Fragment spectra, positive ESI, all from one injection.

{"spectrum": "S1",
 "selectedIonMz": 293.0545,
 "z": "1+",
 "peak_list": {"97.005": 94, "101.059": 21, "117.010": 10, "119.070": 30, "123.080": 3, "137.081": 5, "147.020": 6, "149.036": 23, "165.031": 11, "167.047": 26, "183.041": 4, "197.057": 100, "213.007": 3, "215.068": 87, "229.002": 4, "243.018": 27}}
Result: Reads as inorganic or metal-containing ion. A better scan would help confirm this. (p = 0.78). Retention time: 2.3 min.

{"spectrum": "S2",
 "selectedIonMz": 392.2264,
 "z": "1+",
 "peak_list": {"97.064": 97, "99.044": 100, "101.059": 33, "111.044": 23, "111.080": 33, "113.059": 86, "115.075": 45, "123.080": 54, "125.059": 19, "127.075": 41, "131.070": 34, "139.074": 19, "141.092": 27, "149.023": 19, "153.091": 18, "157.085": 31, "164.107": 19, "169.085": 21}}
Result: Ion formula probably C18H34NO8+. (p = 0.64). Retention time: 2.2 min.
Assigned peaks: 97.064: C6H9O+ | 99.044: C5H7O2+ | 101.059: C5H9O2+ | 111.044: C6H7O2+ | 111.080: C7H11O+ | 113.059: C6H9O2+ | 115.075: C6H11O2+ | 123.080: C8H11O+ | 125.059: C7H9O2+ | 127.075: C7H11O2+ | 131.070: C6H11O3+ | 139.074: C8H11O2+ | 141.092: C8H13O2+ | 149.023: C8H5O3+ | 153.091: C9H13O2+ | 157.085: C8H13O3+ | 164.107: C10H14NO+ | 169.085: C9H13O3+

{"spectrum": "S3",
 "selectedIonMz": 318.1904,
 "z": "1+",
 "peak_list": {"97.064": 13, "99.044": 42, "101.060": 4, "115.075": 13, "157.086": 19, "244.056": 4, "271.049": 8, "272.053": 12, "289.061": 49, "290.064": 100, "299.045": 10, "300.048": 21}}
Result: Composition C15H28NO6+; not identified further. A better scan would help confirm this. Retention time: 2.2 min.

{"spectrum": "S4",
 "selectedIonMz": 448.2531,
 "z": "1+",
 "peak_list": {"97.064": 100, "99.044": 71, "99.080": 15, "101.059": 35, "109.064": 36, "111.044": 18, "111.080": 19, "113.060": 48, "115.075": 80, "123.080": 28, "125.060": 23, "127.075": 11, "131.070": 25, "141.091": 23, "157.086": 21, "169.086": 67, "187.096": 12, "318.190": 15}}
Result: Ion formula probably C21H38NO9+. (p = 0.59). Retention time: 2.2 min.
Assigned peaks: 97.064: C6H9O+ | 99.044: C5H7O2+ | 99.080: C6H11O+ | 101.059: C5H9O2+ | 109.064: C7H9O+ | 111.044: C6H7O2+ | 111.080: C7H11O+ | 113.060: C6H9O2+ | 115.075: C6H11O2+ | 123.080: C8H11O+ | 125.060: C7H9O2+ | 127.075: C7H11O2+ | 131.070: C6H11O3+ | 141.091: C8H13O2+ | 157.086: C8H13O3+ | 169.086: C9H13O3+ | 187.096: C9H15O4+ | 318.190: C15H28NO6+

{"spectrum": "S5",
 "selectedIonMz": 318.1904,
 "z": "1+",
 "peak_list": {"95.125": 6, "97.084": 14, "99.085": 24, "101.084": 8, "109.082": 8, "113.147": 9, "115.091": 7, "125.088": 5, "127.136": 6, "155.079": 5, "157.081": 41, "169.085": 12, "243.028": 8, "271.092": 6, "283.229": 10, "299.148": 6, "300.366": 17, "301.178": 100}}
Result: Composition C15H28NO6+; not identified further. A better scan would help confirm this. Some main peaks are unassigned, so the spectrum may be mixed. Retention time: 2.2 min.

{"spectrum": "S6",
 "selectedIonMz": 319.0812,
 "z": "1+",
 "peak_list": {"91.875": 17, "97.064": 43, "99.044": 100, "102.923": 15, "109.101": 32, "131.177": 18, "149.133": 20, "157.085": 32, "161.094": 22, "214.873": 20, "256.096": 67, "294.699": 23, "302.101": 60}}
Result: Small ions: 109.101 C8H13+, 99.044 C5H7O2+. No formula scored well. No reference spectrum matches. Retention time: 2.3 min.

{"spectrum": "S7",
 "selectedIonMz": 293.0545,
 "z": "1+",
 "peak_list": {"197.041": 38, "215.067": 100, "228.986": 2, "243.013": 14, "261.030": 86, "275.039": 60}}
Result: Reads as inorganic or metal-containing ion. A better scan would help confirm this. (p = 0.78). Retention time: 2.3 min.

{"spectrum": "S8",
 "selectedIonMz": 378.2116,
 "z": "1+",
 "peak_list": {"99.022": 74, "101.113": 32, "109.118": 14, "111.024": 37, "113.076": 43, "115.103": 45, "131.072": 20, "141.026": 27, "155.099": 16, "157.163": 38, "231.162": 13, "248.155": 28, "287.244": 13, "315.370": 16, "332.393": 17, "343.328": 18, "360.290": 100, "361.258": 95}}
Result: No formula scored well. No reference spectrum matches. Retention time: 2.4 min.

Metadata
Source: Homo sapiens
Instrument: LTQ Velos ETD
Material: blood plasma
Clinical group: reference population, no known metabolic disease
Method: LC-MS/MS lipidomics positive mode
Title: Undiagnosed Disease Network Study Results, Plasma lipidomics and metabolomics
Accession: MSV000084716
